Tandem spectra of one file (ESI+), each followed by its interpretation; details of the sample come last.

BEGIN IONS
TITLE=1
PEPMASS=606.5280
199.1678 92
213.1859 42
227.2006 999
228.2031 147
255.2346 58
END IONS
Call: Tentative formulas, best first: C41H68NO2+ (score 0.28, explains 83%). Elutes at 766 s.

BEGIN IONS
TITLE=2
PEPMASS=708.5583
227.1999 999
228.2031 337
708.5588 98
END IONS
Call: Ion C38H78NO10+, likely [M+NH4]+ of C38H74O10; structure open. Likely class: Glycerolipids. A better scan would help confirm this. (p = 0.83). Elutes at 729 s.
Possible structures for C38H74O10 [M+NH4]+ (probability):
- 39% CCCCCCCCCCCC(=O)OCCOCCOCCOCCOCCOCCOCCOC(=O)CCCCCCCCCCC
- 61% something else
Peak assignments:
- 227.1999 C14H27O2+
- 708.5588 C38H78NO10+ precursor

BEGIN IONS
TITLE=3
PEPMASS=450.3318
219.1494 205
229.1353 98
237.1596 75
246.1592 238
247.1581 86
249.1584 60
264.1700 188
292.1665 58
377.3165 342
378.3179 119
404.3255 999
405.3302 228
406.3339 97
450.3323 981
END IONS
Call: Precursor loses CH2O2 to 404.3255. Tentative formulas, best first: C25H44N3O4+ (score 0.67, explains 92%). If right, neutral C25H43N3O4, [M+H]+. Assuming C25H44N3O4+: peaks explained: 404.3255 C24H42N3O2+, 377.3165 C23H41N2O2+, 292.1665 C15H22N3O3+, 264.1700 C14H22N3O2+, 249.1584 C14H21N2O2+, 246.1592 C14H20N3O+, 237.1596 C13H21N2O2+, 229.1353 C14H17N2O+, 219.1494 C13H19N2O+. Elutes at 392 s.

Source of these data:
Species named by the depositors: Homo sapiens
Mass spectrometer: maXis
Preparation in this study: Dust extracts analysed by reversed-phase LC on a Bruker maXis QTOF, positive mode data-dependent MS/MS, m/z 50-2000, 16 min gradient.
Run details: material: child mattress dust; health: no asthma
Title: Mattress Dust
